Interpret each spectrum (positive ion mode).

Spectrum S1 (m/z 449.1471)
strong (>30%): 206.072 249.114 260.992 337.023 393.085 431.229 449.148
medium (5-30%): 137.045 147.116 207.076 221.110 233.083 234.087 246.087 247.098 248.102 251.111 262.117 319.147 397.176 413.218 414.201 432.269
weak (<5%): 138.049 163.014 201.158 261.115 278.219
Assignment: Mass differences fit C4H8 to 393.085. Low-mass fragments fit 147.116 C11H15+. Retention 311 s.

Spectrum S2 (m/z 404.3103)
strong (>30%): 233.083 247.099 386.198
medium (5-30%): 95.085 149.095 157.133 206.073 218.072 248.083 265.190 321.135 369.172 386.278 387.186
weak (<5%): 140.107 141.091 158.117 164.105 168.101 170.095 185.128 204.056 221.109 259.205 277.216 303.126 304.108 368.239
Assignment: Low-mass fragments fit 157.133 C8H17N2O+, 95.085 C7H11+. Retention 306 s.

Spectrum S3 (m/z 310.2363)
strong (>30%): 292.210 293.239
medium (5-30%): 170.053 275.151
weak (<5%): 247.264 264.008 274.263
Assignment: The ion is C18H32NO3+. A better scan would help confirm this. Much of the strong signal is not assigned to this ion. Retention 343 s.

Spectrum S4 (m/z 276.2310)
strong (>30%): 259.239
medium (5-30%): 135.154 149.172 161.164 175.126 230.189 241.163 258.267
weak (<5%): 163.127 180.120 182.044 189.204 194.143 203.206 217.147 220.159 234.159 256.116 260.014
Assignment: The ion is C18H30NO+. A better scan would help confirm this. Much of the strong signal is not assigned to this ion. Retention 304 s.

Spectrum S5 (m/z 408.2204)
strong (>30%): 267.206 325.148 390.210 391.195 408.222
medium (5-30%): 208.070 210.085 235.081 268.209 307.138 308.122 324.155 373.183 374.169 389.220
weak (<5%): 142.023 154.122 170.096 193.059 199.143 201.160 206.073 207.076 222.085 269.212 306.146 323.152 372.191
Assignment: Mass differences fit NH3 to 391.195, H2O to 390.210. Low-mass fragments fit 154.122 C9H16NO+. Retention 345 s.

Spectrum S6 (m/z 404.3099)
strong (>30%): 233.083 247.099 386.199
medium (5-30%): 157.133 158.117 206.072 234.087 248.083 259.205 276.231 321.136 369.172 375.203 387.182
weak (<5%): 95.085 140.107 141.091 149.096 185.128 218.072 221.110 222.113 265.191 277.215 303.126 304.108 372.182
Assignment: Low-mass fragments fit 158.117 C8H16NO2+, 157.133 C8H17N2O+. Retention 368 s.

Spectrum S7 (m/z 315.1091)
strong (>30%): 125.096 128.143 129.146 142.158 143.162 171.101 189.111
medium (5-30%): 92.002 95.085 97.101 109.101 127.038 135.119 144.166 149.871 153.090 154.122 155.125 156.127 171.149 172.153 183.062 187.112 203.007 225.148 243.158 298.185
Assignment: Low-mass fragments fit 171.101 C9H15O3+, 128.143 C8H18N+, 109.101 C8H13+, 97.101 C7H13+, 95.085 C7H11+. Retention 330 s.

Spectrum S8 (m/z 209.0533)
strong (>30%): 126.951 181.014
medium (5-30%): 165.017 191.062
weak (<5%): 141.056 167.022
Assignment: Tentative composition C12H12ClO+. What was isolated is the M+2 isotope of that ion. Retention 337 s.

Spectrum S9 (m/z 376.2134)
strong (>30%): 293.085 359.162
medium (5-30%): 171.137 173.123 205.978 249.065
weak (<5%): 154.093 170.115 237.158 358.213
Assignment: Tentative composition C21H31ClN3O+. A better scan would help confirm this. Much of the strong signal is not assigned to this ion. Retention 336 s.

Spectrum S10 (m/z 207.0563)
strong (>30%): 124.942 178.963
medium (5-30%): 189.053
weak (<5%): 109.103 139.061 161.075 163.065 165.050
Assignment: The ion is C12H12ClO+. A better scan would help confirm this. Much of the strong signal is not assigned to this ion. Retention 335 s.

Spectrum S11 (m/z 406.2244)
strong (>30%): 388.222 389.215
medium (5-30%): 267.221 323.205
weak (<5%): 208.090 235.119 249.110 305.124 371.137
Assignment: The ion is C22H33ClN3O2+. A better scan would help confirm this. Much of the strong signal is not assigned to this ion. Retention 365 s.

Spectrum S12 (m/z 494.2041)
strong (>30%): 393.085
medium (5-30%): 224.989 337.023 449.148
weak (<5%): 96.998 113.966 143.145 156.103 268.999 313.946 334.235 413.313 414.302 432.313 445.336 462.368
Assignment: Mass differences fit C2H7N to 449.148. Candidate ion formulas, none certain: C21H38NO8P2+ 0.21. Retention 365 s.

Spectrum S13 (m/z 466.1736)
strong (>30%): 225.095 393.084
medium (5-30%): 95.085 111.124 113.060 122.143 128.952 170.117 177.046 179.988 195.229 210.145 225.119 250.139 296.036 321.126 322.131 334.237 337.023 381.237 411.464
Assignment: Low-mass fragments fit 113.060 C6H9O2+, 95.085 C7H11+. Retention 319 s.

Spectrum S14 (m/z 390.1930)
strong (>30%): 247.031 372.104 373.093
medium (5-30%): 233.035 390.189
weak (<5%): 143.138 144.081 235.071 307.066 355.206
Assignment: The ion is C21H29ClN3O2+. A better scan would help confirm this. Much of the strong signal is not assigned to this ion. Retention 317 s.

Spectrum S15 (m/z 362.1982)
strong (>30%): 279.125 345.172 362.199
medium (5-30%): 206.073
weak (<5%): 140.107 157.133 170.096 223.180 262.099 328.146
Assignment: Mass differences fit NH3 to 345.172. Low-mass fragments fit 170.096 C12H12N+, 157.133 C8H17N2O+. Candidate ion formulas, none certain: C20H29ClN3O+ 0.39. Retention 318 s.

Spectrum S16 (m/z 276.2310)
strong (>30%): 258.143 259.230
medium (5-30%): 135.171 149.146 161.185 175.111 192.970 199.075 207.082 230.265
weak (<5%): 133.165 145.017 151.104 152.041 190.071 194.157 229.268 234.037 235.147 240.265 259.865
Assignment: [M+H]+ of C18H29NO; best candidate, uncertain: CC(C)(C)c1cc(C(C)(C)C)c(N=O)c(C(C)(C)C)c1. Retention 364 s.
Possible structures for C18H29NO [M+H]+ (probability): CC(C)(C)c1cc(C(C)(C)C)c(N=O)c(C(C)(C)C)c1: 0.59 | none of these: 0.41
Peaks: m/z 259.230 C18H29N+• | m/z 175.111 C12H15O+ (C6H15N lost)

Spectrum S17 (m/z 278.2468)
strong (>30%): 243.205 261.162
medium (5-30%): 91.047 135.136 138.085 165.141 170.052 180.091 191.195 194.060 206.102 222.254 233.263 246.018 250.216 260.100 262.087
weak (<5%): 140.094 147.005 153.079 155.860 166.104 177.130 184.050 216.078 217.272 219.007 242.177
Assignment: Tentative composition C18H32NO+. This ion alone may not settle the call. Much of the strong signal is not assigned to this ion. Retention 338 s.

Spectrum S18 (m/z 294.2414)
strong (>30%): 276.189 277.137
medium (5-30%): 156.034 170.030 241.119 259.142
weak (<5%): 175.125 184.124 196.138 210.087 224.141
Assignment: The ion is C18H32NO2+. A better scan would help confirm this. Much of the strong signal is not assigned to this ion. Retention 363 s.

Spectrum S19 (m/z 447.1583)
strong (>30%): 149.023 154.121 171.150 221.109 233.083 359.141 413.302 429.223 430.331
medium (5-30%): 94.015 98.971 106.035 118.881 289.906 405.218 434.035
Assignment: Tentative composition C24H29Cl2N2O2+. This ion alone may not settle the call. Retention 347 s.

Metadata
Sample origin: Mus musculus
Instrument: LTQ Orbitrap Velos
Method: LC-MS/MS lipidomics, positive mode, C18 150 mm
Treatment: mock (PBS)
Extract: MPLEx chloroform/methanol, lipid phase
Strain: C57BL/6J
Time: 6 days
Material: brain cortex
Title: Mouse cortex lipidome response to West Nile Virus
Keywords: omics, lipidomics, WNV
